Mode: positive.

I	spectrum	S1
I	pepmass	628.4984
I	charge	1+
(89.060, 100) <C4H9O2+>
(133.086, 67) <C6H13O3+>
(87.045, 14) <C4H7O2+>
(177.112, 13) <C8H17O4+>
(550.546, 7)
(210.257, 7)
(53.004, 6)
(180.958, 6)
(71.959, 6)
(112.859, 5)
(196.164, 5)
(61.974, 5)
END
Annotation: [M+NH4]+ of C32H66O10; a weak lead is CCCCCCCCCCCCCCOCCOCCOCCOCCOCCOCCOCCOCCOCCO or something close to it. Likely class: Organooxygen compounds. Elutes at 2.3 min. Collision energy 30.
Ranked candidates for C32H66O10 [M+NH4]+: CCCCCCCCCCCCCCOCCOCCOCCOCCOCCOCCOCCOCCOCCO (38%); something else (62%)

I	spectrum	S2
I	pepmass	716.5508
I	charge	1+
(89.060, 100) <C4H9O2+>
(133.086, 51) <C6H13O3+>
(103.039, 7) <C4H7O3+>
(177.112, 7) <C8H17O4+>
(122.133, 7)
(54.024, 6)
END
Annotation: Ion C36H78NO12+, likely [M+NH4]+ of C36H74O12; structure open. Likely class: Organooxygen compounds. Elutes at 2.3 min. Collision energy 30.
Ranked candidates for C36H74O12 [M+NH4]+: CCCCCCCCCCCCCCOCCOCCOCCOCCOCCOCCOCCOCCOCCOCCOCCO (27%); something else (73%)

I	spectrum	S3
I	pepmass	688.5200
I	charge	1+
(89.060, 100) <C4H9O2+>
(133.086, 41) <C6H13O3+>
(498.306, 15)
(362.994, 15)
(160.131, 15)
(508.516, 14)
(643.830, 14)
(642.988, 14)
(569.889, 13)
(527.142, 13)
(221.237, 13)
(262.257, 13)
(175.026, 13) <C9H5NO3+•>
END
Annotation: Ion C34H74NO12+, likely [M+NH4]+ of C34H70O12; structure open. Likely class: Organooxygen compounds. A better scan would help confirm this. Elutes at 2.2 min. Collision energy 30.
Ranked candidates for C34H70O12 [M+NH4]+: CCCCCCCCCCCCOCCOCCOCCOCCOCCOCCOCCOCCOCCOCCOCCO (36%); something else (64%)

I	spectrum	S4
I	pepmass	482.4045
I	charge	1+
(89.060, 100)
(210.086, 63)
(133.086, 55)
(223.063, 15)
(177.112, 12)
(225.060, 11)
(301.058, 9)
(283.174, 9)
(299.061, 7)
(224.063, 6)
(73.047, 5)
(167.056, 5) <C5H11O6+>
(357.068, 4)
(128.906, 4)
(300.062, 4)
(188.989, 4)
(165.850, 4)
(415.793, 4)
END
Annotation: Ion C25H56NO7+, likely [M+NH4]+ of C25H52O7; structure open. A better scan would help confirm this. Elutes at 2.3 min. Collision energy 30.
Ranked candidates for C25H52O7 [M+NH4]+: CCCCCCCCCCCCCOCCOCCOCCOCCOCCOCCO (7%); CCCCCCCCCCCC(C)OCCOCCOCCOCCOCCOCCO (in silico) (4%); something else (89%)

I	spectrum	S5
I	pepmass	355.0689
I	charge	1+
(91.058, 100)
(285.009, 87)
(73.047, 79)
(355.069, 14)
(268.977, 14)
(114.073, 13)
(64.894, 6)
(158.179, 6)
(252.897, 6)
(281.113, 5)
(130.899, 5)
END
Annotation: Likely siloxane background ion. Elutes at 2.2 min. Collision energy 30.

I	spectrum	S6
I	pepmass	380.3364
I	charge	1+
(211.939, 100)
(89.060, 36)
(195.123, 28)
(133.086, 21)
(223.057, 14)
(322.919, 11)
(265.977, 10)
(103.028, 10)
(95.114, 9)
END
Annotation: Ion formula C20H46NO5+; adduct and structure open. Much of the strong signal is not assigned to this ion. Elutes at 2.3 min. Collision energy 30.

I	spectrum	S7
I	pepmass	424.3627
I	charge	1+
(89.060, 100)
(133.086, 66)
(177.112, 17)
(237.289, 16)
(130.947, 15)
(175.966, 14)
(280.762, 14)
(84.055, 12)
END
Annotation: [M+NH4]+ of C22H46O6; a weak lead is Laureth-5, CCCCCCCCCCCCOCCOCCOCCOCCOCCO or something close to it. Elutes at 2.3 min. Collision energy 30.
Ranked candidates for C22H46O6 [M+NH4]+: Laureth-5, CCCCCCCCCCCCOCCOCCOCCOCCOCCO (16%); CCCCCCCOCCOCCOCCOCCOCCOCCCCC (5%); CCCCCCCCOCCOCCOCCOCCOCCOCCCC (4%); CCCCCCOCCOCCOCCOCCOCCOCCCCCC (4%); something else (71%)

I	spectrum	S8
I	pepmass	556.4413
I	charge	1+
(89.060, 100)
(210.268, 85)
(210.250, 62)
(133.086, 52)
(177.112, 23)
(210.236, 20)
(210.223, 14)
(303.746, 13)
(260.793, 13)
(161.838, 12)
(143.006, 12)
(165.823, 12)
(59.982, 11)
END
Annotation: Ion C28H62NO9+, likely [M+NH4]+ of C28H58O9; structure open. Elutes at 2.3 min. Collision energy 30.

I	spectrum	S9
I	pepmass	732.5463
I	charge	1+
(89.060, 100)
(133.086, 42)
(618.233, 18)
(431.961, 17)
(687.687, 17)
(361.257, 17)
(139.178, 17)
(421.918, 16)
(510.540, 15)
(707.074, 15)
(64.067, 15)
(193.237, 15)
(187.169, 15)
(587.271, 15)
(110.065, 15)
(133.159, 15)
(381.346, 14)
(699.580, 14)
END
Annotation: Ion C36H78NO13+, likely [M+NH4]+ of C36H74O13; structure open. Much of the strong signal is not assigned to this ion. Elutes at 2.3 min. Collision energy 30.

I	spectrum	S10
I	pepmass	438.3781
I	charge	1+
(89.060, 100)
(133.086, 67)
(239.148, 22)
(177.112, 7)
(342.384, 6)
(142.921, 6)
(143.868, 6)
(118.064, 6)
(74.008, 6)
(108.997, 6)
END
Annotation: Ion C23H52NO6+, likely [M+NH4]+ of C23H48O6; structure open. Likely class: Organooxygen compounds. Elutes at 2.3 min. Collision energy 30.
Ranked candidates for C23H48O6 [M+NH4]+: 2-[2-[2-[2-(2-tridecoxyethoxy)ethoxy]ethoxy]ethoxy]ethanol, CCCCCCCCCCCCCOCCOCCOCCOCCOCCO (13%); CCCCCCCCCCCC(C)OCCOCCOCCOCCOCCO (in silico) (8%); CCCCCCCC(CCCCC)OCCOCCOCCOCCOCCO (3%); something else (76%)

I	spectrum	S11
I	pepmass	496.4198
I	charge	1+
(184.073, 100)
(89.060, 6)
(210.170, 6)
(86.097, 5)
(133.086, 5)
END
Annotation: Low-mass fragments fit 89.060 C4H9O2+, 86.097 C5H12N+. The spectrum may be mixed. Elutes at 2.3 min. Collision energy 30.

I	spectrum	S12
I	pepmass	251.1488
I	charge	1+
(167.055, 100) <C5H11O6+ loss of C6H12>
(204.892, 78)
(59.050, 60) <C3H7O+>
(149.045, 51) <C5H9O5+>
(64.093, 31)
(88.034, 29)
END
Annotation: Best ion formula, uncertain: C11H23O6+. May be an in-source fragment. Elutes at 2.3 min. Collision energy 30.

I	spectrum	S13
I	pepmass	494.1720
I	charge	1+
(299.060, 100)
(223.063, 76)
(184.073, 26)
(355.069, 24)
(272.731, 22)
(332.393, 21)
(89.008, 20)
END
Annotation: Likely siloxane background ion. Elutes at 2.3 min. Collision energy 30.

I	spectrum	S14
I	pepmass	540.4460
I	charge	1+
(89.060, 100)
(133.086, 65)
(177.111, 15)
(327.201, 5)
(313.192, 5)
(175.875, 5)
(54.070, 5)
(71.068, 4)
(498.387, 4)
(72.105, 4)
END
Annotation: [M+NH4]+ of C28H58O8; a weak lead is CCCCCCCCCCCCCCOCCOCCOCCOCCOCCOCCOCCO or something close to it. Likely class: Organooxygen compounds. Elutes at 2.3 min. Collision energy 30.
Ranked candidates for C28H58O8 [M+NH4]+: CCCCCCCCCCCCCCOCCOCCOCCOCCOCCOCCOCCO (35%); something else (65%)

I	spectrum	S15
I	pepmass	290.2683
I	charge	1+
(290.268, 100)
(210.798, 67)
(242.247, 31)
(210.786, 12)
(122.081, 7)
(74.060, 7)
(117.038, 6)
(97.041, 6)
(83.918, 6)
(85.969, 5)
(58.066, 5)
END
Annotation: Best ion formula, uncertain: C16H36NO3+. The call may need more than this one scan. Elutes at 2.3 min. Collision energy 30.

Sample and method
Mass spectrometer: Thermo Q Exactive HF-X Orbitrap
Study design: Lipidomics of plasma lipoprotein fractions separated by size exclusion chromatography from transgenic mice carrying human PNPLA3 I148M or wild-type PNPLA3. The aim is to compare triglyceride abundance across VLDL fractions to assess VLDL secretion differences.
Run type: pooled QC
Method: reversed phase C30, polarity switching
Sample: sec fraction: QC Pool; material: Blood (plasma); chromatography: Reversed phase; Thermo Accucore C30 (150 x 2.1 mm, 2.6 µm)
Data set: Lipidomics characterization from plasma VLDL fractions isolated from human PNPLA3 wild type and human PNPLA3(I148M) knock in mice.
